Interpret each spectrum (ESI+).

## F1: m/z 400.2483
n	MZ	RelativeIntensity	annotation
1	81.071	1
2	93.071	2	C7H9+
3	97.065	2	C6H9O+
4	99.044	2	C5H7O2+
5	100.112	2	C6H14N+
6	109.065	1
7	111.080	1
8	135.081	1
9	142.098	1
10	179.106	2
11	189.092	2	C12H13O2+
12	193.086	1
13	200.144	14	C14H18N+
14	214.160	7	C15H20N+
15	215.167	35	C15H21N+•
16	231.102	2	C14H15O3+
17	262.956	1
18	270.222	5	C19H28N+
19	280.188	2
20	291.125	2
21	301.143	2	C18H21O4+ loss of C6H13N
22	319.155	2
23	351.144	2
24	363.735	2
25	400.249	100	C24H34NO4+ (precursor)
Result: Tentative composition C24H34NO4+. It comes off at 8.7 min.

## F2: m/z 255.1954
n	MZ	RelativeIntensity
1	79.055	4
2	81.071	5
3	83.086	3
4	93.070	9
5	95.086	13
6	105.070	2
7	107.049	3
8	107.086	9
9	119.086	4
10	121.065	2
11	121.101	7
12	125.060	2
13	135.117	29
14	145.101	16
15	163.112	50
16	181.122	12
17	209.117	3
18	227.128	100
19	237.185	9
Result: Ion formula C15H27O3+; adduct and structure open. Much of the strong signal is not assigned to this ion. It comes off at 9.1 min.

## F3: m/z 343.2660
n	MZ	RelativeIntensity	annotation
1	77.006	13	C2H5OS+
2	79.055	3
3	81.071	33	C6H9+
4	83.086	9	C6H11+
5	95.016	100	C2H7O2S+
6	95.086	35	C7H11+
7	97.065	3
8	97.102	11	C7H13+
9	107.086	4
10	109.032	3
11	109.102	21	C8H13+
12	111.117	3
13	113.027	6
14	117.037	5	C5H9OS+
15	118.032	18
16	121.102	4
17	123.117	7	C9H15+
18	135.047	3
19	135.117	3
20	143.052	3
21	153.908	2
22	157.069	2
23	159.083	3
24	161.063	3
25	173.098	5
26	201.129	3
27	240.232	50
28	245.157	2
29	247.244	5	C18H31+ loss of C2H8O2S
30	251.143	4
31	255.176	3
32	287.204	5	C16H31O2S+ loss of C4H8
33	307.244	4
34	311.133	2
35	325.256	59	C20H37OS+ loss of H2O
36	343.267	14	C20H39O2S+ (precursor)
Result: Ion C20H39O2S+, likely [M+H]+ of C20H38O2S; structure open. It comes off at 9.2 min.
Chance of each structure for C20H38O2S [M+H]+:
  0.18 CCCCCC=CCC=CCCCCCCCCS(=O)CCO (in silico)
  0.82 none of these

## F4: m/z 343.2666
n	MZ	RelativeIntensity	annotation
1	77.006	10	C2H5OS+
2	79.055	3
3	81.071	31	C6H9+
4	83.086	12	C6H11+
5	85.065	2
6	93.071	3
7	95.017	100	C2H7O2S+
8	95.086	31	C7H11+
9	97.102	10	C7H13+
10	107.086	3
11	109.032	2
12	109.102	21	C8H13+
13	111.081	2
14	111.118	3
15	113.027	4
16	117.037	4	C5H9OS+
17	118.032	18
18	121.101	4
19	123.117	6	C9H15+
20	131.052	2
21	135.047	3
22	151.148	4
23	157.068	2
24	161.063	2
25	187.115	2
26	201.129	3
27	240.232	42
28	247.242	4	C18H31+ loss of C2H8O2S
29	273.189	3
30	283.169	3
31	287.204	4
32	301.220	5	C17H33O2S+ loss of C3H6
33	307.246	6	C20H35S+ loss of 2 H2O
34	325.256	52	C20H37OS+ loss of H2O
35	343.268	12	C20H39O2S+ (precursor)
Result: Ion C20H39O2S+, likely [M+H]+ of C20H38O2S; structure open. It comes off at 9.3 min.
Chance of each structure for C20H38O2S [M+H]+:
  0.18 CCCCCC=CCC=CCCCCCCCCS(=O)CCO (in silico)
  0.82 none of these

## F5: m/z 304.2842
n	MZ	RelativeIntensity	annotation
1	83.086	1	C6H11+
2	85.102	1
3	86.060	2	C4H8NO+
4	88.076	8	C4H10NO+
5	93.070	1
6	95.086	1	C7H11+
7	97.065	1
8	99.045	3	C5H7O2+
9	107.085	1
10	111.044	2
11	111.081	1
12	112.047	1
13	115.076	1
14	118.087	3	C5H12NO2+
15	119.086	1
16	121.101	2	C9H13+
17	122.081	16	C4H12NO3+
18	133.102	1
19	143.107	1
20	145.100	1
21	161.081	1
22	162.134	1
23	176.152	1
24	185.095	1
25	195.138	1
26	204.147	2
27	221.153	1
28	222.157	5
29	241.161	1
30	254.185	2
31	255.161	1
32	255.186	4
33	256.263	34	C16H34NO+ loss of CH4O2
34	272.130	1
35	287.165	2
36	304.285	100	C17H38NO3+ (precursor)
Result: [M+H]+ of C17H37NO3; a weak lead is N,N-bis(2-hydroxyethyl)tridecan-1-amine oxide, CCCCCCCCCCCCC[N+]([O-])(CCO)CCO or something close to it. It comes off at 9.4 min.
Chance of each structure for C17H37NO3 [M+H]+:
  0.61 N,N-bis(2-hydroxyethyl)tridecan-1-amine oxide, CCCCCCCCCCCCC[N+]([O-])(CCO)CCO
  0.39 none of these

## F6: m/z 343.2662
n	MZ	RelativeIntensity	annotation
1	77.006	10	C2H5OS+
2	81.071	31	C6H9+
3	83.086	11	C6H11+
4	93.071	3
5	95.016	100	C2H7O2S+
6	95.086	37	C7H11+
7	97.102	10	C7H13+
8	107.086	3
9	109.101	24	C8H13+
10	111.117	4
11	113.027	5
12	117.037	7	C5H9OS+
13	118.032	20
14	121.032	4
15	121.101	3
16	123.117	8	C9H15+
17	131.052	4
18	135.047	3
19	143.052	2
20	155.107	5	C9H15O2+
21	156.111	3
22	161.063	3
23	165.091	2
24	173.099	3
25	175.077	3
26	231.142	3
27	240.232	37
28	247.242	4	C18H31+ loss of C2H8O2S
29	259.173	2
30	273.188	3
31	282.280	3
32	287.204	4	C16H31O2S+ loss of C4H8
33	301.219	3
34	307.245	6	C20H35S+ loss of 2 H2O
35	325.256	59	C20H37OS+ loss of H2O
36	343.269	15	C20H39O2S+ (precursor)
Result: Ion C20H39O2S+, likely [M+H]+ of C20H38O2S; structure open. It comes off at 9.4 min.
Chance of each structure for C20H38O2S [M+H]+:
  0.18 CCCCCC=CCC=CCCCCCCCCS(=O)CCO (in silico)
  0.82 none of these

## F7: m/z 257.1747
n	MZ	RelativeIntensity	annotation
1	79.055	5	C6H7+
2	81.070	11	C6H9+
3	85.029	27	C4H5O2+
4	91.055	26	C7H7+
5	93.070	7	C7H9+
6	95.086	4
7	97.065	3
8	97.102	2
9	99.044	9	C5H7O2+
10	105.070	14	C8H9+
11	107.086	12	C8H11+
12	109.065	3
13	109.102	8	C8H13+
14	111.081	4
15	113.060	2
16	117.070	3
17	119.086	8	C9H11+
18	121.102	2
19	123.117	6	C9H15+
20	125.096	7	C8H13O+
21	131.086	2
22	133.101	55	C10H13+
23	135.081	4	C9H11O+
24	143.086	5	C11H11+
25	151.112	14	C10H15O+
26	159.133	2
27	161.097	10	C11H13O+ loss of C3H12O3
28	165.128	5	C11H17O+ loss of C3H8O3
29	179.107	16	C11H15O2+ loss of C3H10O2
30	179.143	3
31	183.138	6	C11H19O2+ loss of C3H6O2
32	211.058	4
33	211.133	100	C12H19O3+ loss of C2H6O
34	217.144	5	C11H21O4+ loss of C3H4
35	240.097	25
36	243.160	4	C13H23O4+ loss of CH2
Result: Ion C14H25O4+, likely [M+H]+ of C14H24O4; structure open. It comes off at 9.4 min.

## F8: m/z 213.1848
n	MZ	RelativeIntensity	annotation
1	79.055	8	C6H7+
2	81.071	66	C6H9+
3	83.086	7	C6H11+
4	85.065	24	C5H9O+
5	88.076	2
6	93.070	14	C7H9+
7	95.086	26	C7H11+
8	97.065	2
9	97.102	11	C7H13+
10	99.081	13	C6H11O+
11	107.086	23	C8H11+
12	109.102	12	C8H13+
13	111.117	5	C8H15+
14	113.097	3	C7H13O+
15	121.102	28
16	123.117	34	C9H15+ loss of C4H10O2
17	127.112	2
18	135.117	18	C10H15+ loss of C3H10O2
19	137.132	4	C10H17+ loss of C3H8O2
20	139.131	1
21	149.133	3	C11H17+ loss of C2H8O2
22	162.994	2
23	177.164	25	C13H21+ loss of 2 H2O
24	181.159	3	C12H21O+ loss of CH4O
25	195.175	5	C13H23O+ loss of H2O
26	213.185	100	C13H25O2+ (precursor)
Result: Ion C13H25O2+, likely [M+H]+ of C13H24O2; structure open. It comes off at 9.5 min.

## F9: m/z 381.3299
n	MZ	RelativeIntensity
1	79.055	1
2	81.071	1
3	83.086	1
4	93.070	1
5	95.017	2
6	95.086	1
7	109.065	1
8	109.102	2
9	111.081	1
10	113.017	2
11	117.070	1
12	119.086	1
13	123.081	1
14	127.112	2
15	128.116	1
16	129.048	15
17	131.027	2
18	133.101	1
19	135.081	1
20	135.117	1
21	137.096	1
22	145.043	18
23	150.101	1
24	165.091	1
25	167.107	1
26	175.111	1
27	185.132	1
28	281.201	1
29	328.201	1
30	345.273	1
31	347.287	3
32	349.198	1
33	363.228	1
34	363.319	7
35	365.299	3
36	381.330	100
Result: Low-mass fragments fit 127.112 C8H15O+, 123.081 C8H11O+, 119.086 C9H11+, 117.070 C9H9+, 109.102 C8H13+, 93.070 C7H9+, 81.071 C6H9+, 79.055 C6H7+. No confident formula. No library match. It comes off at 9.6 min.

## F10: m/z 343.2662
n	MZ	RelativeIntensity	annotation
1	77.006	11	C2H5OS+
2	79.055	3
3	81.071	42	C6H9+
4	83.086	15	C6H11+
5	93.070	3
6	95.016	100	C2H7O2S+
7	95.086	38	C7H11+
8	97.102	11	C7H13+
9	107.086	3
10	109.102	23	C8H13+
11	111.117	4	C8H15+
12	113.027	4
13	117.037	4	C5H9OS+
14	118.032	19
15	121.032	4	C4H9O2S+
16	121.102	5	C9H13+
17	123.117	8	C9H15+
18	131.053	5	C6H11OS+
19	135.048	3
20	135.117	3
21	137.133	3
22	143.053	4
23	147.048	3
24	151.148	3
25	157.068	2
26	161.063	3
27	171.083	4
28	173.099	4
29	175.079	2
30	187.114	3
31	240.232	34
32	301.221	5	C17H33O2S+ loss of C3H6
33	307.244	4
34	311.163	2
35	325.256	42	C20H37OS+ loss of H2O
36	343.271	8	C20H39O2S+ (precursor)
Result: Ion C20H39O2S+, likely [M+H]+ of C20H38O2S; structure open. It comes off at 9.6 min.
Chance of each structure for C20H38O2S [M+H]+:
  0.18 CCCCCC=CCC=CCCCCCCCCS(=O)CCO (in silico)
  0.82 none of these

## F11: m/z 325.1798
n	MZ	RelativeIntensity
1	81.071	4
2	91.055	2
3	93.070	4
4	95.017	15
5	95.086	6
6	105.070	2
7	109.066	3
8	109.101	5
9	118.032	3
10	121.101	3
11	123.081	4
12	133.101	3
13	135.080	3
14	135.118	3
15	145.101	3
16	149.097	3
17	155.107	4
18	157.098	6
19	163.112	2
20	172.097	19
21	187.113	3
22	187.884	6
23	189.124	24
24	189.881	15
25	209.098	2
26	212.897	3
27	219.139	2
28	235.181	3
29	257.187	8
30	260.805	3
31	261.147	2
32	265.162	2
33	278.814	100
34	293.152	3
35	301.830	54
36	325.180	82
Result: Low-mass fragments fit 95.086 C7H11+. No confident formula. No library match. It comes off at 9.6 min.

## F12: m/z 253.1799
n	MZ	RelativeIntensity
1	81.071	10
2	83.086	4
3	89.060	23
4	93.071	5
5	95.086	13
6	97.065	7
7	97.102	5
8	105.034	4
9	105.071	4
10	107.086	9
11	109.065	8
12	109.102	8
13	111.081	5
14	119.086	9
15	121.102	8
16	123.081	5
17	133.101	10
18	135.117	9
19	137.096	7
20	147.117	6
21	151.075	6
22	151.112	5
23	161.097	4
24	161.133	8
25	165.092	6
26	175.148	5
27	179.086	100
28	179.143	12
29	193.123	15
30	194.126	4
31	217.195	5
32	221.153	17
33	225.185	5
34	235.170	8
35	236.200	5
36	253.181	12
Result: Ion C15H25O3+, likely [M+H]+ of C15H24O3; structure open. It comes off at 9.7 min.

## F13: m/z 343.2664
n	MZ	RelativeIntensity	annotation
1	77.006	15	C2H5OS+
2	79.055	5	C6H7+
3	81.071	60	C6H9+
4	83.086	18	C6H11+
5	93.071	7	C7H9+
6	95.016	100	C2H7O2S+
7	95.050	4	C6H7O+
8	95.086	53	C7H11+
9	97.102	19	C7H13+
10	107.086	6	C8H11+
11	109.102	28	C8H13+
12	111.117	6	C8H15+
13	113.028	3
14	117.037	6	C5H9OS+
15	118.032	19
16	121.032	5	C4H9O2S+
17	121.102	5	C9H13+
18	123.117	13	C9H15+
19	131.052	6	C6H11OS+
20	133.101	4	C10H13+
21	135.081	3
22	137.132	6	C10H17+
23	143.052	4	C7H11OS+
24	149.132	4
25	157.069	5	C8H13OS+
26	161.063	7	C7H13O2S+
27	175.078	5
28	187.115	4
29	240.232	57
30	247.242	4
31	275.199	4
32	283.170	4
33	301.218	8
34	307.245	7	C20H35S+ loss of 2 H2O
35	311.162	4
36	325.256	40	C20H37OS+ loss of H2O
Result: Ion C20H39O2S+, likely [M+H]+ of C20H38O2S; structure open. It comes off at 9.7 min.

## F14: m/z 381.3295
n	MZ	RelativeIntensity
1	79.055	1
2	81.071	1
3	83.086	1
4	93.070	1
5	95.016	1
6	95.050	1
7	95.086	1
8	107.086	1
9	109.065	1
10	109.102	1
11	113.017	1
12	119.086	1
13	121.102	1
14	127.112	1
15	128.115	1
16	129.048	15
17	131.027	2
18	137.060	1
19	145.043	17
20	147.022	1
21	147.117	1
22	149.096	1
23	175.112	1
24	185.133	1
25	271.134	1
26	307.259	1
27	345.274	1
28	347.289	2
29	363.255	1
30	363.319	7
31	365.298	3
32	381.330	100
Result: Neutral losses: H2O to 363.319. Low-mass fragments fit 127.112 C8H15O+, 109.102 C8H13+, 109.065 C7H9O+. No confident formula. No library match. It comes off at 9.8 min.

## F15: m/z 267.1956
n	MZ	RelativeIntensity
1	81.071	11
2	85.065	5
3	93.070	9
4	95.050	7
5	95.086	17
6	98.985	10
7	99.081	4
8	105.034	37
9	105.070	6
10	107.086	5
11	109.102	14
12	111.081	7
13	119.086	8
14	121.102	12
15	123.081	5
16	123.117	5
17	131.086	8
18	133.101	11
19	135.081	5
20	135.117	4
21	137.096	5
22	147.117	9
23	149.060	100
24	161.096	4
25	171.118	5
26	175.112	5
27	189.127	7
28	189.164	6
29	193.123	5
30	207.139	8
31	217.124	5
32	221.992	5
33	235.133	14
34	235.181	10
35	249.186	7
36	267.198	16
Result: Ion formula C16H27O3+; adduct and structure open. It comes off at 9.8 min.

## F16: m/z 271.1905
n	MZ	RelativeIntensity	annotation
1	79.055	3
2	81.071	7	C6H9+
3	83.086	5	C6H11+
4	85.065	2
5	91.055	4
6	93.070	8	C7H9+
7	95.086	15	C7H11+
8	97.065	4
9	97.102	5	C7H13+
10	105.070	5	C8H9+
11	107.086	5	C8H11+
12	109.102	11	C8H13+
13	111.081	4
14	119.086	17	C9H11+
15	121.102	5	C9H13+
16	123.081	8	C8H11O+
17	133.101	9	C10H13+
18	135.117	4
19	137.096	12	C9H13O+
20	143.086	2
21	147.117	6	C11H15+
22	149.133	4	C11H17+
23	151.148	6	C11H19+
24	161.132	4	C12H17+
25	175.148	44	C13H19+ loss of C2H8O4
26	185.133	10	C14H17+ loss of CH10O4
27	193.159	24	C13H21O+ loss of C2H6O3
28	203.143	15	C14H19O+ loss of CH8O3
29	221.154	25	C14H21O2+ loss of CH6O2
30	239.164	7	C14H23O3+ loss of CH4O
31	257.175	100	C14H25O4+ loss of CH2
Result: A weak lead: FA 14:2;O2 methyl ester, C15H26O4, [M+H]+. It comes off at 9.8 min.

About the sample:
Instrument: Q Exactive
This injection: method: basic mobile phase; run type: pooled QC
Title: 2D-DOM I
Tags: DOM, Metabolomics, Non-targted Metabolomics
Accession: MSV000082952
